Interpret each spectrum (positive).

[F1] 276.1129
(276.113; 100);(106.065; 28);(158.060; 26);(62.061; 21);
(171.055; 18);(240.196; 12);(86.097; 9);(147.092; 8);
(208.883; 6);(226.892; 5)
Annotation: Best ion formula, uncertain: C17H14N3O+. Retention time: 415 s.
Assigned peaks: 106.065 C7H8N+; 158.060 C10H8NO+; 171.055 C10H7N2O+; 276.113 precursor

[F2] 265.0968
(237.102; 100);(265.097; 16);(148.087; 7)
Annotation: Best ion formula, uncertain: C16H13N2O2+. Retention time: 415 s.
Assigned peaks: 237.102 C15H13N2O+; 265.097 precursor

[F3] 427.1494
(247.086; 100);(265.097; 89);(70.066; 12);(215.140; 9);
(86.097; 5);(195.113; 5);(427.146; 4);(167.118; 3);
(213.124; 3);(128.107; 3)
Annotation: Likely formula C22H22N2O7 ([M+H]+, ion C22H23N2O7+). Retention time: 416 s.
Assigned peaks: 70.066 C4H8N+; 86.097 C5H12N+; 195.113 C10H15N2O2+; 247.086 C16H11N2O+; 265.097 C16H13N2O2+; 427.146 precursor
Candidates for C22H22N2O7 [M+H]+, with the chance of each: OCC1OC(OCc2ccoc2-c2nccc3c2[nH]c2ccccc23)C(O)C(O)C1O (in silico) 0.09; OCC1OC(OCc2ccc(-c3nccc4c3[nH]c3ccccc34)o2)C(O)C(O)C1O (in silico) 0.03; OCC1OC(OCc2ccc(-c3nccc4[nH]c5ccccc5c34)o2)C(O)C(O)C1O (in silico) 0.03; other 0.85

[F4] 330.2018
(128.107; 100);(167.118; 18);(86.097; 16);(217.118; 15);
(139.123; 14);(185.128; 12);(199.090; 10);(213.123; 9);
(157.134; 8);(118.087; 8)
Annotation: Likely formula C15H27N3O5 ([M+H]+, ion C15H28N3O5+). Class: Carboxylic acids and derivatives. Retention time: 416 s.
Assigned peaks: 86.097 C5H12N+; 118.087 C5H12NO2+; 128.107 C7H14NO+; 139.123 C8H15N2+; 157.134 C8H17N2O+; 167.118 C9H15N2O+; 185.128 C9H17N2O2+; 213.123 C10H17N2O3+; 217.118 C9H17N2O4+

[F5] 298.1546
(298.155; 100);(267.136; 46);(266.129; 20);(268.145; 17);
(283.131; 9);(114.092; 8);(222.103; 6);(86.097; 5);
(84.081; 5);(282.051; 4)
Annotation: Best ion formula, uncertain: C17H20N3O2+. Retention time: 418 s.
Assigned peaks: 84.081 C5H10N+; 86.097 C5H12N+; 114.092 C6H12NO+; 222.103 C14H12N3+; 266.129 C16H16N3O+; 268.145 C16H18N3O+; 283.131 C16H17N3O2+•; 298.155 precursor
Candidates for C17H19N3O2 [M+H]+, with the chance of each: CON=C1CC(C)Cc2nnc(-c3ccc(OC)cc3)cc21 0.29; other 0.71

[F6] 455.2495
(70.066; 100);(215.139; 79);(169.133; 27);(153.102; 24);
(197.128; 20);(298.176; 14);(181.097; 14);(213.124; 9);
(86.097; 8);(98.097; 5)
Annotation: Likely formula C21H34N4O7 ([M+H]+, ion C21H35N4O7+). Retention time: 418 s.
Assigned peaks: 70.066 C4H8N+; 86.097 C5H12N+; 98.097 C6H12N+; 153.102 C8H13N2O+; 169.133 C9H17N2O+; 181.097 C9H13N2O2+; 197.128 C10H17N2O2+; 213.124 C10H17N2O3+; 215.139 C10H19N2O3+

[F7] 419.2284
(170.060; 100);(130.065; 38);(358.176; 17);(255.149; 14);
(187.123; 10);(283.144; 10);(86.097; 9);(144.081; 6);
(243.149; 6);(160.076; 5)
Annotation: Likely formula C21H30N4O5 ([M+H]+, ion C21H31N4O5+). Class: Carboxylic acids and derivatives. Retention time: 419 s.
Assigned peaks: 86.097 C5H12N+; 130.065 C9H8N+; 144.081 C10H10N+; 160.076 C10H10NO+; 170.060 C11H8NO+; 187.123 C12H15N2+; 243.149 C15H19N2O+; 283.144 C17H19N2O2+
Candidates for C21H30N4O5 [M+H]+, with the chance of each: CC(C)CC(NC(=O)C(Cc1c[nH]c2ccccc12)[N+](C)(C)[O-])C(=O)NCC(=O)O (in silico) 0.12; other 0.88

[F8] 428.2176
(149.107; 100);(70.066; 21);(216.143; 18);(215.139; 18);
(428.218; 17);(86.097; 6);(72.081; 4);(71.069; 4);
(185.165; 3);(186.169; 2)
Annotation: Likely formula C23H29N3O5 ([M+H]+, ion C23H30N3O5+). Retention time: 419 s.
Assigned peaks: 70.066 C4H8N+; 72.081 C4H10N+; 86.097 C5H12N+; 149.107 C9H13N2+; 215.139 C10H19N2O3+; 428.218 precursor

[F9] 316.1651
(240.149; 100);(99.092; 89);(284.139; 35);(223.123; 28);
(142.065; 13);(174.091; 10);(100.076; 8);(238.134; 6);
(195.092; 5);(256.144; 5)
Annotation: Best ion formula, uncertain: C17H22N3O3+. Retention time: 420 s.
Assigned peaks: 99.092 C5H11N2+; 100.076 C5H10NO+; 142.065 C10H8N+; 174.091 C11H12NO+; 195.092 C13H11N2+; 223.123 C15H15N2+; 238.134 C15H16N3+; 240.149 C15H18N3+

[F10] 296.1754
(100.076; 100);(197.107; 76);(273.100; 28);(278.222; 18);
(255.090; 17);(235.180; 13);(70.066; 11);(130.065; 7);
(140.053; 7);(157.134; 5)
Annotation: Low-mass fragments fit 157.134 C8H17N2O+, 130.065 C9H8N+, 100.076 C5H10NO+, 70.066 C4H8N+. No formula scored well. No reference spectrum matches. Retention time: 420 s.

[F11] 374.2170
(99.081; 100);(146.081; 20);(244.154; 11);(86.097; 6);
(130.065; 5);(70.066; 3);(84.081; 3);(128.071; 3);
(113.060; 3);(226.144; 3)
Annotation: Tentative formulas, best first: C18H32NO7+, score 0.88. Assuming C18H32NO7+: assigned ions: 244.154 C12H22NO4+, 99.081 C6H11O+. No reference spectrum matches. Retention time: 421 s.

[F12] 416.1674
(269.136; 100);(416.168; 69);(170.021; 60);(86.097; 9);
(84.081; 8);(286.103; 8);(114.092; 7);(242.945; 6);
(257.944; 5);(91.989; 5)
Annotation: Low-mass fragments fit 114.092 C6H12NO+, 86.097 C5H12N+, 84.081 C5H10N+. No formula scored well. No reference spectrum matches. Retention time: 422 s.

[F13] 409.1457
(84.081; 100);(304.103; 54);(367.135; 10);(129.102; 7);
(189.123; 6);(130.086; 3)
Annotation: Low-mass fragments fit 129.102 C6H13N2O+, 84.081 C5H10N+. Possible markers: 84.081 (lysine or pipecolate immonium). Tentative formulas, best first: C15H25N2O11+, score 0.35. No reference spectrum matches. Retention time: 423 s.

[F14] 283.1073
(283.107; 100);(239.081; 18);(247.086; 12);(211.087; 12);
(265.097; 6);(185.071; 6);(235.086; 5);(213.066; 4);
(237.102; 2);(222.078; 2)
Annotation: Likely formula C16H14N2O3 ([M+H]+, ion C16H15N2O3+). Retention time: 423 s.
Assigned peaks: 185.071 C11H9N2O+; 211.087 C13H11N2O+; 213.066 C12H9N2O2+; 235.086 C15H11N2O+; 237.102 C15H13N2O+; 239.081 C14H11N2O2+; 247.086 C16H11N2O+; 283.107 precursor

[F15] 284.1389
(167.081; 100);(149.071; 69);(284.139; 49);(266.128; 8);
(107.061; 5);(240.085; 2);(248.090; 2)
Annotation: Best ion formula, uncertain: C16H18N3O2+. Retention time: 424 s.
Assigned peaks: 107.061 C6H7N2+; 149.071 C8H9N2O+; 167.081 C8H11N2O2+; 284.139 precursor

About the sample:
Species: Caenorhabditis elegans
MS platform: Q Exactive HF
Preparation in this study: Methanol extraction of lyophilized worm pellets or spent medium; Vanquish UHPLC, Hypersil GOLD C18, water-acetonitrile with 0.1% formic acid; Q Exactive HF, positive mode, MS2 acquisition.
Sample metadata: genotype: wild type (N2); material: spent medium (exo-metabolome); method: MS2 acquisition: top5
Data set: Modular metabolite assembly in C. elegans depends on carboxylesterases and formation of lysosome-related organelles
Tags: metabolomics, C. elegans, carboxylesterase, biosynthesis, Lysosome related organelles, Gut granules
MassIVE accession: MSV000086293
